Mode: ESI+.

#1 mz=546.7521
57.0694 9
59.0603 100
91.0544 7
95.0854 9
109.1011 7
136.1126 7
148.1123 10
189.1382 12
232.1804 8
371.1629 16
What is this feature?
Low-mass fragments fit 148.1123 C10H14N+, 136.1126 C9H14N+, 109.1011 C8H13+, 95.0854 C7H11+, 91.0544 C7H7+, 59.0603 C2H7N2+. tR 11.8 min.

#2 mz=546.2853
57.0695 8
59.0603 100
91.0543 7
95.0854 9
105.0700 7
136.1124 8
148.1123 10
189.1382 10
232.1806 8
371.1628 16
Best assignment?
Low-mass fragments fit 148.1123 C10H14N+, 136.1124 C9H14N+, 105.0700 C8H9+, 95.0854 C7H11+, 91.0543 C7H7+, 59.0603 C2H7N2+, 57.0695 C4H9+. tR 11.8 min.

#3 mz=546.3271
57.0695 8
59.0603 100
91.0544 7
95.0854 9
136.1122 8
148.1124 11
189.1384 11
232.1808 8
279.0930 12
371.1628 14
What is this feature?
Low-mass fragments fit 148.1124 C10H14N+, 136.1122 C9H14N+, 95.0854 C7H11+, 91.0544 C7H7+, 59.0603 C2H7N2+, 57.0695 C4H9+. tR 11.8 min.

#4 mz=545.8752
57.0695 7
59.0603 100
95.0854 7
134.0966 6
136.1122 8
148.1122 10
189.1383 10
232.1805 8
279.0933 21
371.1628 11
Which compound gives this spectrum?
Low-mass fragments fit 148.1122 C10H14N+, 136.1122 C9H14N+, 134.0966 C9H12N+, 95.0854 C7H11+, 59.0603 C2H7N2+, 57.0695 C4H9+. tR 11.8 min.

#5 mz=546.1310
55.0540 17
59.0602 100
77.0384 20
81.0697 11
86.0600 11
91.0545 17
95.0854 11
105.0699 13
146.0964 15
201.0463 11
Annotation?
Low-mass fragments fit 105.0699 C8H9+, 95.0854 C7H11+, 91.0545 C7H7+, 86.0600 C4H8NO+, 81.0697 C6H9+, 77.0384 C6H5+, 59.0602 C2H7N2+, 55.0540 C4H7+. Commonly read as 91.0545 (benzyl or tropylium), though other structures fit. tR 11.8 min.

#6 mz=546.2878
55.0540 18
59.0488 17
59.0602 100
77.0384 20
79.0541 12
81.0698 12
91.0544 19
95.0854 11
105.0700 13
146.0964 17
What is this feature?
Low-mass fragments fit 105.0700 C8H9+, 95.0854 C7H11+, 91.0544 C7H7+, 81.0698 C6H9+, 79.0541 C6H7+, 77.0384 C6H5+, 59.0602 C2H7N2+, 59.0488 C3H7O+, 55.0540 C4H7+. Commonly read as 91.0544 (benzyl or tropylium), though other structures fit. tR 11.8 min.

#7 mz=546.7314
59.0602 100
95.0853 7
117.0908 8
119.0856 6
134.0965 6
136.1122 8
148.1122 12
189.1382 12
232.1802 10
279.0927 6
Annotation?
Low-mass fragments fit 148.1122 C10H14N+, 136.1122 C9H14N+, 134.0965 C9H12N+, 119.0856 C9H11+, 117.0908 C6H13O2+, 95.0853 C7H11+, 59.0602 C2H7N2+. tR 11.9 min.

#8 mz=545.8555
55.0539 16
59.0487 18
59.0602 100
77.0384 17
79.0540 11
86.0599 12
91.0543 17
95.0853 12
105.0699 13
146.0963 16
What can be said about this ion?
Low-mass fragments fit 105.0699 C8H9+, 95.0853 C7H11+, 91.0543 C7H7+, 86.0599 C4H8NO+, 79.0540 C6H7+, 77.0384 C6H5+, 59.0602 C2H7N2+, 59.0487 C3H7O+, 55.0539 C4H7+. Commonly read as 91.0543 (benzyl or tropylium), though other structures fit. tR 11.9 min.

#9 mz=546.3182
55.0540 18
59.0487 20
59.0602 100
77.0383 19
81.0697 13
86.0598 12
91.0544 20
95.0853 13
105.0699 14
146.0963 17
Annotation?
Low-mass fragments fit 105.0699 C8H9+, 95.0853 C7H11+, 91.0544 C7H7+, 86.0598 C4H8NO+, 81.0697 C6H9+, 77.0383 C6H5+, 59.0602 C2H7N2+, 55.0540 C4H7+. Commonly read as 91.0544 (benzyl or tropylium), though other structures fit. tR 11.9 min.

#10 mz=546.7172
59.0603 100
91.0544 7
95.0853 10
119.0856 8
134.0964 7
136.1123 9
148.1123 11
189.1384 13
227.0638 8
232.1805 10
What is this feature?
Low-mass fragments fit 148.1123 C10H14N+, 136.1123 C9H14N+, 134.0964 C9H12N+, 119.0856 C9H11+, 95.0853 C7H11+, 91.0544 C7H7+, 59.0603 C2H7N2+. tR 11.9 min.

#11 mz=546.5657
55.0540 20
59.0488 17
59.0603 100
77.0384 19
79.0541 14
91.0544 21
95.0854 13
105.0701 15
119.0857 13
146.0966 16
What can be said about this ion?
Low-mass fragments fit 119.0857 C9H11+, 105.0701 C8H9+, 95.0854 C7H11+, 91.0544 C7H7+, 79.0541 C6H7+, 77.0384 C6H5+, 59.0603 C2H7N2+, 59.0488 C3H7O+, 55.0540 C4H7+. Commonly read as 91.0544 (benzyl or tropylium), though other structures fit. tR 11.9 min.

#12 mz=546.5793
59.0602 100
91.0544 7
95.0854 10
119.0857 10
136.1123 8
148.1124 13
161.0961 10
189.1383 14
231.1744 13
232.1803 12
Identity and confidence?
Low-mass fragments fit 148.1124 C10H14N+, 136.1123 C9H14N+, 119.0857 C9H11+, 95.0854 C7H11+, 91.0544 C7H7+, 59.0602 C2H7N2+. tR 11.9 min.

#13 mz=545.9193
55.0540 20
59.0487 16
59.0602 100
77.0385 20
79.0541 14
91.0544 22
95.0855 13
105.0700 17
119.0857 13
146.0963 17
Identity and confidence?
Low-mass fragments fit 119.0857 C9H11+, 105.0700 C8H9+, 95.0855 C7H11+, 91.0544 C7H7+, 79.0541 C6H7+, 77.0385 C6H5+, 59.0602 C2H7N2+, 59.0487 C3H7O+, 55.0540 C4H7+. Commonly read as 91.0544 (benzyl or tropylium), though other structures fit. tR 11.9 min.

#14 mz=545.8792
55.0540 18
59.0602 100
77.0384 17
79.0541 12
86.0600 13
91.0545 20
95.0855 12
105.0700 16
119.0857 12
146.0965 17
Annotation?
Low-mass fragments fit 119.0857 C9H11+, 105.0700 C8H9+, 95.0855 C7H11+, 91.0545 C7H7+, 86.0600 C4H8NO+, 79.0541 C6H7+, 77.0384 C6H5+, 59.0602 C2H7N2+, 55.0540 C4H7+. Commonly read as 91.0545 (benzyl or tropylium), though other structures fit. tR 12.0 min.

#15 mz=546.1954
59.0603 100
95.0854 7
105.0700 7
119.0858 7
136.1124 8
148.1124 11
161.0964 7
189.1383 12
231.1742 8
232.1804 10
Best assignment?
Low-mass fragments fit 148.1124 C10H14N+, 136.1124 C9H14N+, 119.0858 C9H11+, 105.0700 C8H9+, 95.0854 C7H11+, 59.0603 C2H7N2+. tR 12.0 min.

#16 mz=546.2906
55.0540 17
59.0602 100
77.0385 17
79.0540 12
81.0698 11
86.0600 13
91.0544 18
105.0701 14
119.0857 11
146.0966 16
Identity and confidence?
Low-mass fragments fit 119.0857 C9H11+, 105.0701 C8H9+, 91.0544 C7H7+, 86.0600 C4H8NO+, 81.0698 C6H9+, 79.0540 C6H7+, 77.0385 C6H5+, 59.0602 C2H7N2+, 55.0540 C4H7+. Commonly read as 91.0544 (benzyl or tropylium), though other structures fit. tR 12.0 min.

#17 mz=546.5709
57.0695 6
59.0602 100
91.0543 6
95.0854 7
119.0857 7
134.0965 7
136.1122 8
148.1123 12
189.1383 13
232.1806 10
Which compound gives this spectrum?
Low-mass fragments fit 148.1123 C10H14N+, 136.1122 C9H14N+, 134.0965 C9H12N+, 119.0857 C9H11+, 95.0854 C7H11+, 91.0543 C7H7+, 59.0602 C2H7N2+, 57.0695 C4H9+. Tentative formulas, best first: C36H72N3+ 0.10. tR 12.0 min.

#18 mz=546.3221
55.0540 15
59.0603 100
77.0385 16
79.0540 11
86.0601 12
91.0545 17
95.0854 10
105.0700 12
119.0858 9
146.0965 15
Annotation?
Low-mass fragments fit 119.0858 C9H11+, 105.0700 C8H9+, 95.0854 C7H11+, 91.0545 C7H7+, 86.0601 C4H8NO+, 79.0540 C6H7+, 77.0385 C6H5+, 59.0603 C2H7N2+, 55.0540 C4H7+. Commonly read as 91.0545 (benzyl or tropylium), though other structures fit. tR 12.0 min.

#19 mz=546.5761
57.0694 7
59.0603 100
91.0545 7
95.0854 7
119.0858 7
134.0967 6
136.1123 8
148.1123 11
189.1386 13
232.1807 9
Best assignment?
Low-mass fragments fit 148.1123 C10H14N+, 136.1123 C9H14N+, 134.0967 C9H12N+, 119.0858 C9H11+, 95.0854 C7H11+, 91.0545 C7H7+, 59.0603 C2H7N2+. tR 12.0 min.

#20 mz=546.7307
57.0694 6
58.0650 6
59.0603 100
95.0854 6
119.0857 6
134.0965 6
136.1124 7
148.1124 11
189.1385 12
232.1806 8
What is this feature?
Low-mass fragments fit 148.1124 C10H14N+, 136.1124 C9H14N+, 134.0965 C9H12N+, 119.0857 C9H11+, 95.0854 C7H11+, 59.0603 C2H7N2+, 58.0650 C3H8N+, 57.0694 C4H9+. tR 12.0 min.

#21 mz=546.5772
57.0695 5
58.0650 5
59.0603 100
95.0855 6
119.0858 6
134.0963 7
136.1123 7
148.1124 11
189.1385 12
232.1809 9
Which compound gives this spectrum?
Low-mass fragments fit 148.1124 C10H14N+, 136.1123 C9H14N+, 134.0963 C9H12N+, 119.0858 C9H11+, 95.0855 C7H11+, 59.0603 C2H7N2+, 58.0650 C3H8N+, 57.0695 C4H9+. tR 12.0 min.

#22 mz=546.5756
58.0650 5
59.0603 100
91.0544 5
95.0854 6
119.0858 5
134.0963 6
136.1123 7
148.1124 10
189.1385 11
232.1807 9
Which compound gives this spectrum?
Low-mass fragments fit 148.1124 C10H14N+, 136.1123 C9H14N+, 134.0963 C9H12N+, 119.0858 C9H11+, 95.0854 C7H11+, 91.0544 C7H7+, 59.0603 C2H7N2+, 58.0650 C3H8N+. tR 12.0 min.

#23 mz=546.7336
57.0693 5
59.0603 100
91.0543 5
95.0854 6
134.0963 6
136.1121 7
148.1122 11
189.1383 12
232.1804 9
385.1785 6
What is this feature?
Low-mass fragments fit 148.1122 C10H14N+, 136.1121 C9H14N+, 134.0963 C9H12N+, 95.0854 C7H11+, 91.0543 C7H7+, 59.0603 C2H7N2+. tR 12.1 min.

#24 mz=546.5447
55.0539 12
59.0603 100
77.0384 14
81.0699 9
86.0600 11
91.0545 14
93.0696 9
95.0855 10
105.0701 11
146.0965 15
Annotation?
Low-mass fragments fit 105.0701 C8H9+, 95.0855 C7H11+, 93.0696 C7H9+, 91.0545 C7H7+, 86.0600 C4H8NO+, 81.0699 C6H9+, 77.0384 C6H5+, 59.0603 C2H7N2+, 55.0539 C4H7+. tR 12.1 min.

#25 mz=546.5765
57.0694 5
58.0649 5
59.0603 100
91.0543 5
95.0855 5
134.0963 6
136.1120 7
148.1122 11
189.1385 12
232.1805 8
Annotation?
Low-mass fragments fit 148.1122 C10H14N+, 136.1120 C9H14N+, 134.0963 C9H12N+, 95.0855 C7H11+, 91.0543 C7H7+, 59.0603 C2H7N2+, 58.0649 C3H8N+, 57.0694 C4H9+. tR 12.1 min.

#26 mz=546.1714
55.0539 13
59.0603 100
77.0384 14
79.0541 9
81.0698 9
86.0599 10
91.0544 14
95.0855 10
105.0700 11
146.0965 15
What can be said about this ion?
Low-mass fragments fit 105.0700 C8H9+, 95.0855 C7H11+, 91.0544 C7H7+, 86.0599 C4H8NO+, 81.0698 C6H9+, 79.0541 C6H7+, 77.0384 C6H5+, 59.0603 C2H7N2+, 55.0539 C4H7+. Tentative formulas, best first: C25H28N3O11+ 0.40. tR 12.1 min.

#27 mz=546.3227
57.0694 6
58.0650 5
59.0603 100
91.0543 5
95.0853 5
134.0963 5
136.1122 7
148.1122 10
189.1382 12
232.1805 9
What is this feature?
Low-mass fragments fit 148.1122 C10H14N+, 136.1122 C9H14N+, 134.0963 C9H12N+, 95.0853 C7H11+, 59.0603 C2H7N2+, 58.0650 C3H8N+. tR 12.1 min.

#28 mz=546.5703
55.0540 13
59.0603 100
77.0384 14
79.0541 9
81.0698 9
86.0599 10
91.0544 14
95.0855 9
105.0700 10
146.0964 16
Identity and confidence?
Low-mass fragments fit 105.0700 C8H9+, 95.0855 C7H11+, 91.0544 C7H7+, 86.0599 C4H8NO+, 81.0698 C6H9+, 79.0541 C6H7+, 77.0384 C6H5+, 59.0603 C2H7N2+, 55.0540 C4H7+. tR 12.1 min.

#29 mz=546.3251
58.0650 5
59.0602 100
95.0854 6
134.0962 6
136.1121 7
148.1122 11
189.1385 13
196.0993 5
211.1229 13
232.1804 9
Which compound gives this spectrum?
Low-mass fragments fit 148.1122 C10H14N+, 136.1121 C9H14N+, 134.0962 C9H12N+, 95.0854 C7H11+, 59.0602 C2H7N2+, 58.0650 C3H8N+. tR 12.1 min.

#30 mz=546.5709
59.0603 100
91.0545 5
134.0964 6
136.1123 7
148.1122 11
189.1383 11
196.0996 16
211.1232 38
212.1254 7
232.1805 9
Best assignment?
Low-mass fragments fit 148.1122 C10H14N+, 136.1123 C9H14N+, 134.0964 C9H12N+, 91.0545 C7H7+, 59.0603 C2H7N2+. Tentative formulas, best first: C36H72N3+ 0.12. tR 12.1 min.

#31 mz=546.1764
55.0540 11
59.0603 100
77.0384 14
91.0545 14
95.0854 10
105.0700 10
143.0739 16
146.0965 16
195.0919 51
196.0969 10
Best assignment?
Low-mass fragments fit 105.0700 C8H9+, 95.0854 C7H11+, 91.0545 C7H7+, 77.0384 C6H5+, 59.0603 C2H7N2+, 55.0540 C4H7+. Tentative formulas, best first: C31H24N5O5+ 0.21. tR 12.1 min.

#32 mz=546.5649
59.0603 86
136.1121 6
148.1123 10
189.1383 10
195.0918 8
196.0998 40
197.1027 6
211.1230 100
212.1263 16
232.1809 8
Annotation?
Low-mass fragments fit 148.1123 C10H14N+, 136.1121 C9H14N+, 59.0603 C2H7N2+. tR 12.1 min.

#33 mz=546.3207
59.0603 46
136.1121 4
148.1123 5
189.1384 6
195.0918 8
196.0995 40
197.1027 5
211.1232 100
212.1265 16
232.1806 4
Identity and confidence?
Low-mass fragments fit 148.1123 C10H14N+, 59.0603 C2H7N2+. tR 12.1 min.

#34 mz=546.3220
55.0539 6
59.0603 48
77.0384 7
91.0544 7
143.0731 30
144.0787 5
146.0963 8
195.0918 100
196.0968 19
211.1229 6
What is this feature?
Low-mass fragments fit 91.0544 C7H7+, 77.0384 C6H5+, 59.0603 C2H7N2+, 55.0539 C4H7+. tR 12.2 min.

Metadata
Source given for the study: Water
Preparation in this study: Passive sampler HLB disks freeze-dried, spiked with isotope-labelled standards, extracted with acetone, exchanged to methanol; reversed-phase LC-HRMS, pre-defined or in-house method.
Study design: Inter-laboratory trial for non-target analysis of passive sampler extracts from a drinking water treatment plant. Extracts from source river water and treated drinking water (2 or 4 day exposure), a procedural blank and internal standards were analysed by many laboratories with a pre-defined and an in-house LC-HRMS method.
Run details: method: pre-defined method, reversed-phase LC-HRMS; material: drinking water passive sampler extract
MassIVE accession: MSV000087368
